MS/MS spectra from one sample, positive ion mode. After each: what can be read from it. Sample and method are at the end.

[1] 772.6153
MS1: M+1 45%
TOP (> 60 %):
89.0604 [C4H9O2+], 133.0862 [C6H13O3+]
HIGH (25–60 %):
71.0863 [C5H11+], 135.1171
MID (5–25 %):
57.0708 [C4H9+], 69.0707 [C5H9+], 73.0656 [C4H9O+], 83.0863 [C6H11+], 85.1019 [C6H13+], 87.0448 [C4H7O2+], 87.0811 [C5H11O+], 97.1018 [C7H13+], 107.0707 [C4H11O3+], 107.0860 [C8H11+], 117.0914 [C6H13O2+], 121.1016, 121.1226, 149.1175, 149.1327, 177.1125 [C8H17O4+], 191.1795 [C14H23+]
LOW (≤ 5 %):
95.0861 [C7H11+]
[M+NH4]+ of C40H82O12; a weak lead is CCCCCCCCCCCCCCCCCCOCCOCCOCCOCCOCCOCCOCCOCCOCCOCCOCCO or something close to it. Elutes at 5.6 min. Energy setting: 27.5.
Structure candidates for C40H82O12 [M+NH4]+, most likely first: CCCCCCCCCCCCCCCCCCOCCOCCOCCOCCOCCOCCOCCOCCOCCOCCOCCO (0.41); CCCCCCCCCCCCCCOCC(C)OCC(C)OCC(C)OCC(C)OCCOCCOCCOCCOCCOCCOCCO (in silico) (0.04); none of these (0.55)

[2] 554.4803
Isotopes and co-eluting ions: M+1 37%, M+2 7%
TOP (> 60 %):
102.0919 [C5H12NO+]
MID (5–25 %):
62.0609 [C2H8NO+], 123.1172, 128.1073 [C7H14NO+], 554.4791 [C33H64NO5+ (precursor)]
LOW (≤ 5 %):
81.0706 [C6H9+], 84.0815 [C5H10N+]
Ion formula C33H64NO5+; adduct and structure open. Likely class: Fatty Acyls. This scan alone may not settle the call. Elutes at 5.6 min. Energy setting: 27.5.

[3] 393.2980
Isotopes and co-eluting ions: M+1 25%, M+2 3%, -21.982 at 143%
TOP (> 60 %):
393.2982 [C22H42NaO4+ (precursor)]
MID (5–25 %):
281.1727 [C14H26NaO4+]
LOW (≤ 5 %):
57.0707 [C4H9+], 96.9649, 149.0236, 150.0270
[M+Na]+ of C22H42O4; probably Di(2-ethylhexyl) adipate, CCCCC(CC)COC(=O)CCCCC(=O)OCC(CC)CCCC or a near isomer. Likely class: Fatty Acyls. Elutes at 5.7 min. Energy setting: 27.5.
Structure candidates for C22H42O4 [M+Na]+, most likely first: Di(2-ethylhexyl) adipate, CCCCC(CC)COC(=O)CCCCC(=O)OCC(CC)CCCC (0.48); Dioctyl adipate, CCCCCCCCOC(=O)CCCCC(=O)OCCCCCCCC (0.04); CCCCCC(CC)COC(=O)CCCC(=O)OCC(CC)CCCC (in silico) (0.03); none of these (0.45)

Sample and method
Source: Homo sapiens
Instrument: Thermo Q Exactive Orbitrap
Sample metadata: clinical group: healthy; material: adipose tissue; extract: hexane phase (neutral lipids); chromatography: Reversed phase; Thermo Accucore C18 (150 x 2.1mm,2.6um); extraction phase: HEX; sample source: Gluteal WAT
Study: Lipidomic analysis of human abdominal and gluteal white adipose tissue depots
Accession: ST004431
